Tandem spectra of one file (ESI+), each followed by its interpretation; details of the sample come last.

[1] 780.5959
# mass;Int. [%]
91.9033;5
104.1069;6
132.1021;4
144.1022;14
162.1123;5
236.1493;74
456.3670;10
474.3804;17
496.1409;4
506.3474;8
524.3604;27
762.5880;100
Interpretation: Neutral losses: H2O to 762.5880. Fragments with one fitting formula: 144.1022 C7H14NO2+, 104.1069 C5H14NO+. No confident formula. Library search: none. Elutes at 11.9 min.

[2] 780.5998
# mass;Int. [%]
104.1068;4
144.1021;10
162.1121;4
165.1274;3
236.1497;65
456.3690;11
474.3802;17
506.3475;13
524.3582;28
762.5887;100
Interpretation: Neutral losses: H2O to 762.5887. Fragments with one fitting formula: 144.1021 C7H14NO2+. No confident formula. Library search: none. Elutes at 11.8 min.

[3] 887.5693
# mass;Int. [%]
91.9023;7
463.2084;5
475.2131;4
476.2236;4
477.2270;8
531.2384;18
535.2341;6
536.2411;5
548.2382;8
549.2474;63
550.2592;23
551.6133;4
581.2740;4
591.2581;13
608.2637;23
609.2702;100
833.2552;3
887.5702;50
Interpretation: Likely formula C55H74N4O6 ([M+H]+, ion C55H75N4O6+). Class: Tetrapyrroles and derivatives. A better scan would help confirm this. (p = 0.85). Elutes at 11.9 min.
Peak assignments: 531.2384 C33H31N4O3+ | 535.2341 C32H31N4O4+ | 550.2592 C35H36NO5+ | 608.2637 C35H36N4O6+• | 609.2702 C35H37N4O6+ | 887.5702 C55H75N4O6+ (precursor)

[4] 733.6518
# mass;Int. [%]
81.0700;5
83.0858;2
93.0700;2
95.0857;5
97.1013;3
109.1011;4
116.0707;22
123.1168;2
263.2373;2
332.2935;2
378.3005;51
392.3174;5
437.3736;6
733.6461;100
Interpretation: Fragments with one fitting formula: 116.0707 C5H10NO2+, 109.1011 C8H13+, 97.1013 C7H13+, 95.0857 C7H11+, 81.0700 C6H9+. No confident formula. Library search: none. Elutes at 11.8 min.

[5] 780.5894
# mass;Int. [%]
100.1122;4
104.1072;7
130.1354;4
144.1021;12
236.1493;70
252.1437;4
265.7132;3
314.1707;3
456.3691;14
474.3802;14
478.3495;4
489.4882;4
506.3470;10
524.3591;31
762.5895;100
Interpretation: Fragments with one fitting formula: 144.1021 C7H14NO2+, 104.1072 C5H14NO+. No confident formula. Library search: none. Elutes at 11.9 min.

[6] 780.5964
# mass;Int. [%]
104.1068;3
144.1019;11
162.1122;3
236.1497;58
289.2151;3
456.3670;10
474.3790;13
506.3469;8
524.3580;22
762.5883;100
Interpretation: Best ion formula, uncertain: C43H83NNaO9+. This ion alone may not settle the call. (p = 0.55). Elutes at 11.8 min.
Peak assignments: 144.1019 C7H14NO2+ | 236.1497 C10H22NO5+ | 474.3790 C26H52NO6+ | 506.3469 C27H49NNaO6+ | 524.3580 C27H51NNaO7+ | 762.5883 C43H81NNaO8+ (loss of H2O)

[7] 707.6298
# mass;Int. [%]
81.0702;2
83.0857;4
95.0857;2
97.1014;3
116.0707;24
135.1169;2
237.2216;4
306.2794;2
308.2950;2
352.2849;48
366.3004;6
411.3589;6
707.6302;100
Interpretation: Ranked ion formulas (unconfirmed): C43H83N2O5+ 0.65. Under C43H83N2O5+: fragments: 411.3589 C24H47N2O3+, 366.3004 C22H40NO3+, 352.2849 C21H38NO3+, 306.2794 C20H36NO+, 237.2216 C16H29O+, 116.0707 C5H10NO2+, 97.1014 C7H13+, 83.0857 C6H11+. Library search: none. Elutes at 11.9 min.

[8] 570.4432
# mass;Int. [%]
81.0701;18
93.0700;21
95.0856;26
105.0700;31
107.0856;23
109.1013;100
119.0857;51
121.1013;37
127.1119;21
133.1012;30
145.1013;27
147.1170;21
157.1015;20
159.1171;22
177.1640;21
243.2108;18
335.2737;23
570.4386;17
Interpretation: Fragments with one fitting formula: 159.1171 C12H15+, 157.1015 C12H13+, 147.1170 C11H15+, 145.1013 C11H13+, 133.1012 C10H13+, 127.1119 C8H15O+, 121.1013 C9H13+, 119.0857 C9H11+, 109.1013 C8H13+, 107.0856 C8H11+, 105.0700 C8H9+, 95.0856 C7H11+, 93.0700 C7H9+, 81.0701 C6H9+. Ranked ion formulas (unconfirmed): C36H61NO2P+ 0.12. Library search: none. Elutes at 11.8 min.

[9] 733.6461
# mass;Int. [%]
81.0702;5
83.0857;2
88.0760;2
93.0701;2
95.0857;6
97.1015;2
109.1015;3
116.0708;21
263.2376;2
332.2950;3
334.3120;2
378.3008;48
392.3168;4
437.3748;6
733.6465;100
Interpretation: Fragments with one fitting formula: 116.0708 C5H10NO2+, 109.1015 C8H13+, 95.0857 C7H11+, 81.0702 C6H9+. Ranked ion formulas (unconfirmed): C45H85N2O5+ 0.42. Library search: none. Elutes at 11.8 min.

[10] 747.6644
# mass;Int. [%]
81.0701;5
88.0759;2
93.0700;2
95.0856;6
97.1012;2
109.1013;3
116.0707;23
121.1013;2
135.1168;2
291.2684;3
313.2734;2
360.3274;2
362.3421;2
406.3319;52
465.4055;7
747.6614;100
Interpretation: Fragments with one fitting formula: 116.0707 C5H10NO2+, 109.1013 C8H13+, 95.0856 C7H11+, 81.0701 C6H9+. Ranked ion formulas (unconfirmed): C46H87N2O5+ 0.20. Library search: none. Elutes at 11.9 min.

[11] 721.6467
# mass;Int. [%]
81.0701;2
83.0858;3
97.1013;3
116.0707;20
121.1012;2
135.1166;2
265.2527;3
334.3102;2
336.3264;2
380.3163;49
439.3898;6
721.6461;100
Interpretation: Fragments with one fitting formula: 116.0707 C5H10NO2+, 97.1013 C7H13+, 83.0858 C6H11+. Ranked ion formulas (unconfirmed): C44H85N2O5+ 0.49. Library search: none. Elutes at 11.8 min.

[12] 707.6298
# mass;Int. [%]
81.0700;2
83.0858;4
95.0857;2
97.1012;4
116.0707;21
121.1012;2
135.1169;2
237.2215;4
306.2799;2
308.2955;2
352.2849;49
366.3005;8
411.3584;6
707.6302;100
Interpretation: Ranked ion formulas (unconfirmed): C43H83N2O5+ 0.65. Under C43H83N2O5+: peaks explained: 411.3584 C24H47N2O3+, 366.3005 C22H40NO3+, 352.2849 C21H38NO3+, 308.2955 C20H38NO+, 237.2215 C16H29O+, 116.0707 C5H10NO2+, 97.1012 C7H13+, 83.0858 C6H11+, 81.0700 C6H9+. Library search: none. Elutes at 11.8 min.

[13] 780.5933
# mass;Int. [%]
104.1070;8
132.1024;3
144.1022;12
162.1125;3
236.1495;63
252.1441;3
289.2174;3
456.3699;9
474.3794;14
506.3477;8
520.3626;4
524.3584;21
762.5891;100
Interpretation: Fragments with one fitting formula: 144.1022 C7H14NO2+, 104.1070 C5H14NO+. No confident formula. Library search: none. Elutes at 11.9 min.

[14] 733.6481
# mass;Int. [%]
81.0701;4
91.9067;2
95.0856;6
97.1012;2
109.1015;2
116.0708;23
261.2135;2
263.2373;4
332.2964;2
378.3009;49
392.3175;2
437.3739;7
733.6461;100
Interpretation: Fragments with one fitting formula: 116.0708 C5H10NO2+, 95.0856 C7H11+, 81.0701 C6H9+. Ranked ion formulas (unconfirmed): C45H85N2O5+ 0.14. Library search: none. Elutes at 11.9 min.

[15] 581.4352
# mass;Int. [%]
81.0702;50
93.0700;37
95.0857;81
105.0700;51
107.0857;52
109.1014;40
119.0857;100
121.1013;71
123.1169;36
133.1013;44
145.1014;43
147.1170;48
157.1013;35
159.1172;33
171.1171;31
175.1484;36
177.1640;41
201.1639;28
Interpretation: Likely formula C41H56O2 ([M+H]+, ion C41H57O2+). (p = 0.72). Elutes at 11.9 min.
Peak assignments: 81.0702 C6H9+ | 93.0700 C7H9+ | 95.0857 C7H11+ | 105.0700 C8H9+ | 107.0857 C8H11+ | 109.1014 C8H13+ | 119.0857 C9H11+ | 121.1013 C9H13+ | 123.1169 C9H15+ | 133.1013 C10H13+ | 145.1014 C11H13+ | 147.1170 C11H15+ | 157.1013 C12H13+ | 159.1172 C12H15+ | 171.1171 C13H15+ | 175.1484 C13H19+ | 177.1640 C13H21+ | 201.1639 C15H21+

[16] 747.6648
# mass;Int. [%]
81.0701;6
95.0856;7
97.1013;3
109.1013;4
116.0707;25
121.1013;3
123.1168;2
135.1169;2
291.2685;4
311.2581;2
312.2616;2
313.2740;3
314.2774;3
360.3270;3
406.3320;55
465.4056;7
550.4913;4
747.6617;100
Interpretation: Fragments with one fitting formula: 116.0707 C5H10NO2+, 109.1013 C8H13+, 97.1013 C7H13+, 95.0856 C7H11+, 81.0701 C6H9+. No confident formula. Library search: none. Elutes at 11.8 min.

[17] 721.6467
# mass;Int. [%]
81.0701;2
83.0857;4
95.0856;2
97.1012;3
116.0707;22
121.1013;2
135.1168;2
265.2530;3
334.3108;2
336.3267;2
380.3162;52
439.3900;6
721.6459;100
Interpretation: Ranked ion formulas (unconfirmed): C44H85N2O5+ 0.51. Under C44H85N2O5+: peaks explained: 439.3900 C26H51N2O3+, 380.3162 C23H42NO3+, 336.3267 C22H42NO+, 334.3108 C22H40NO+, 265.2530 C18H33O+, 121.1013 C9H13+, 116.0707 C5H10NO2+, 97.1012 C7H13+, 95.0856 C7H11+, 83.0857 C6H11+, 81.0701 C6H9+. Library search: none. Elutes at 11.9 min.

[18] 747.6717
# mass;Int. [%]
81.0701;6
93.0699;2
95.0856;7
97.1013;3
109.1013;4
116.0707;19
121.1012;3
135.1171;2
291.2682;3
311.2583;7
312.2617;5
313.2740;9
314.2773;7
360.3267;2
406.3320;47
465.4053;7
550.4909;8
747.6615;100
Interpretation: Fragments with one fitting formula: 121.1012 C9H13+, 116.0707 C5H10NO2+, 109.1013 C8H13+, 97.1013 C7H13+, 95.0856 C7H11+, 81.0701 C6H9+. No confident formula. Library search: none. Elutes at 11.9 min.

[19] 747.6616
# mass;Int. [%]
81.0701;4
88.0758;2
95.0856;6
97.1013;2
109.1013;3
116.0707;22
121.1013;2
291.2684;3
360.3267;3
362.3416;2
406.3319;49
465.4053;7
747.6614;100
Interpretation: Fragments with one fitting formula: 116.0707 C5H10NO2+, 109.1013 C8H13+, 95.0856 C7H11+, 81.0701 C6H9+. Ranked ion formulas (unconfirmed): C46H87N2O5+ 0.42. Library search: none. Elutes at 11.8 min.

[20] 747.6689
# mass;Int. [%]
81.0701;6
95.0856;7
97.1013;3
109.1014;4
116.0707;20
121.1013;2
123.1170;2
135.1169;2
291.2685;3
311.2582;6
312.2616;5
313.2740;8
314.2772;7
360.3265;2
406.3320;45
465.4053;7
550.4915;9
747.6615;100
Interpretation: Fragments with one fitting formula: 121.1013 C9H13+, 116.0707 C5H10NO2+, 109.1014 C8H13+, 97.1013 C7H13+, 95.0856 C7H11+, 81.0701 C6H9+. No confident formula. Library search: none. Elutes at 11.9 min.

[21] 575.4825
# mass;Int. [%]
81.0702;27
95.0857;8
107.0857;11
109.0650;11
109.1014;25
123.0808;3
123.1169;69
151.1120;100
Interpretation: Ranked ion formulas (unconfirmed): C40H63O2+ 0.89. Under C40H63O2+: peaks explained: 151.1120 C10H15O+, 123.1169 C9H15+, 109.1014 C8H13+, 109.0650 C7H9O+, 107.0857 C8H11+, 95.0857 C7H11+, 81.0702 C6H9+. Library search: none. Elutes at 11.8 min.

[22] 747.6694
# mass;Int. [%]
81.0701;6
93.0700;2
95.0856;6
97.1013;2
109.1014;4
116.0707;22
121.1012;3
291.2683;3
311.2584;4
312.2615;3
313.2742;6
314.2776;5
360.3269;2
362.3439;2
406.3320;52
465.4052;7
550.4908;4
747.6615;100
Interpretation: Fragments with one fitting formula: 121.1012 C9H13+, 116.0707 C5H10NO2+, 109.1014 C8H13+, 95.0856 C7H11+, 81.0701 C6H9+. No confident formula. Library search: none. Elutes at 11.9 min.

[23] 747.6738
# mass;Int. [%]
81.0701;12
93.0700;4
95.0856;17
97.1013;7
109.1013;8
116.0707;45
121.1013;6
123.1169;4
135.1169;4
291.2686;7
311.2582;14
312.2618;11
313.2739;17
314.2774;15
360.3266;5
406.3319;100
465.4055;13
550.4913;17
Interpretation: Fragments with one fitting formula: 121.1013 C9H13+, 116.0707 C5H10NO2+, 109.1013 C8H13+, 97.1013 C7H13+, 95.0856 C7H11+, 81.0701 C6H9+. No confident formula. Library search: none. Elutes at 11.9 min.

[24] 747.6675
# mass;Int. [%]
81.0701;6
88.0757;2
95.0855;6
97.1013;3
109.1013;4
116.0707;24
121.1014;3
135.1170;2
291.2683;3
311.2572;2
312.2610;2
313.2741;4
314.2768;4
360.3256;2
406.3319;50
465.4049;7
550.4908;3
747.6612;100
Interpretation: Fragments with one fitting formula: 121.1014 C9H13+, 116.0707 C5H10NO2+, 109.1013 C8H13+, 97.1013 C7H13+, 95.0855 C7H11+, 81.0701 C6H9+. No confident formula. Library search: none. Elutes at 11.9 min.

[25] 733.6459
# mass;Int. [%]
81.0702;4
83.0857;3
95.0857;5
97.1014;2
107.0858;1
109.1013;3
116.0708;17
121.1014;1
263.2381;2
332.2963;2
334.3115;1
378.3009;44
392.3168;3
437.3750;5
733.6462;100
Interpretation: Fragments with one fitting formula: 116.0708 C5H10NO2+, 109.1013 C8H13+, 95.0857 C7H11+, 83.0857 C6H11+, 81.0702 C6H9+. Ranked ion formulas (unconfirmed): C45H85N2O5+ 0.40. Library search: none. Elutes at 11.9 min.

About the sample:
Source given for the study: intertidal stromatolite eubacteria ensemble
Acquired on: Q Exactive
Study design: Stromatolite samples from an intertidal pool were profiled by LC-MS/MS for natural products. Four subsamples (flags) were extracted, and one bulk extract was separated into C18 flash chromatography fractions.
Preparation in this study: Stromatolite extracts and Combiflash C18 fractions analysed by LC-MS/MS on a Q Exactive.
Sample metadata: setting: intertidal pool; material: stromatolite; flag: 7
Study: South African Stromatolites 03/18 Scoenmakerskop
